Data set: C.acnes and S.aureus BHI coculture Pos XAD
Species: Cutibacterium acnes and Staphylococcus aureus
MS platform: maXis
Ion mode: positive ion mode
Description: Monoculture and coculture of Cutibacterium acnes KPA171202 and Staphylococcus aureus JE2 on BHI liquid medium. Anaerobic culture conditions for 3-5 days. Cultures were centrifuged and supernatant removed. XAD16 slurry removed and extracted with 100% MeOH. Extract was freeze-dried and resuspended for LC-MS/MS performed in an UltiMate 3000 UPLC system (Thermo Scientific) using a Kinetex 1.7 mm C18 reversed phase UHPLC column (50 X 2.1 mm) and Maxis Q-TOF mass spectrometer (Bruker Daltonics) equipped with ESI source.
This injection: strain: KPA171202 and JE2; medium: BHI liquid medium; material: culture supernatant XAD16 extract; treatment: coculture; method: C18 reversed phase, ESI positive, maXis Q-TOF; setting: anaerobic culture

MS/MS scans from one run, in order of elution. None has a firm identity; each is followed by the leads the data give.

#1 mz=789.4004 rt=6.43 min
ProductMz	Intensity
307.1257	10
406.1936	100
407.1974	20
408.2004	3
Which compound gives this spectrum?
Tentative composition C36H58N6NaO12+.

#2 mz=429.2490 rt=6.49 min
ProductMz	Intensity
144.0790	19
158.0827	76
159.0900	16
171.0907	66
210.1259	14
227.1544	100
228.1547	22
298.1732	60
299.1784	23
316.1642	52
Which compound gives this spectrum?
Ion C23H33N4O4+, likely [M+H]+ of C23H32N4O4; structure open.
Fragment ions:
- 316.1642 = C17H22N3O3+
- 298.1732 = C14H24N3O4+
- 227.1544 = C15H19N2+
- 210.1259 = C15H16N+
- 171.0907 = C11H11N2+
- 159.0900 = C10H11N2+
- 158.0827 = C10H10N2+•

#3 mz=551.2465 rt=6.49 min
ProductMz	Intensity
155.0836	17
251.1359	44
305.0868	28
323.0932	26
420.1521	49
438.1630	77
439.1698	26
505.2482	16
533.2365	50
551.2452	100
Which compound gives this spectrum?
Ion C27H36N4NaO7+, likely [M+Na]+ of C27H36N4O7; structure open. A better scan would help confirm this.
Fragment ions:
- 551.2452 = C27H36N4NaO7+ precursor
- 533.2365 = C27H34N4NaO6+ (loss of H2O)
- 420.1521 = C21H23N3NaO5+
- 323.0932 = C11H16N4NaO6+
- 251.1359 = C11H20N2NaO3+

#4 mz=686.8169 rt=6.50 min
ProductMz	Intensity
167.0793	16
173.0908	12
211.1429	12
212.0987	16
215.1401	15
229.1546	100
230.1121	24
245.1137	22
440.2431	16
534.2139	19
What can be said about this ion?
Small ions: 173.0908 C7H13N2O3+.

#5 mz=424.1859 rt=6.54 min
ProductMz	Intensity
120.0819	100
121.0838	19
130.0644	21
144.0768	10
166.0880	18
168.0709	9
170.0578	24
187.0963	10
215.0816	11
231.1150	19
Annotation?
Tentative composition C23H26N3O5+.

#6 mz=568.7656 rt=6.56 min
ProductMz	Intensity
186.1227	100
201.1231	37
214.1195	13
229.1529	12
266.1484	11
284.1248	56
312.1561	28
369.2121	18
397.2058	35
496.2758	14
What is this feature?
Unknown.

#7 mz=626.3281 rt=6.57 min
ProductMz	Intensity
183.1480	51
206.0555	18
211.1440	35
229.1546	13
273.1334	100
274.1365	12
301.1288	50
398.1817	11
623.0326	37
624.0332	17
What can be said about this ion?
Ion C31H44N7O7+, likely [M+H]+ of C31H43N7O7; structure open.
Fragment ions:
- 398.1817 = C20H24N5O4+
- 229.1546 = C11H21N2O3+
- 211.1440 = C11H19N2O2+
- 206.0555 = C9H8N3O3+
- 183.1480 = C10H19N2O+

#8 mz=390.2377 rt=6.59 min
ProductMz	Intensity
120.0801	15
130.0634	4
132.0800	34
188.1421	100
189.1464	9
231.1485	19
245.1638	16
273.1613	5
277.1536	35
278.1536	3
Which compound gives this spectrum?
Tentative composition C21H32N3O4+.
Fragment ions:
- 277.1536 = C15H21N2O3+
- 245.1638 = C15H21N2O+
- 231.1485 = C14H19N2O+
- 188.1421 = C13H18N+
- 132.0800 = C9H10N+
- 120.0801 = C8H10N+
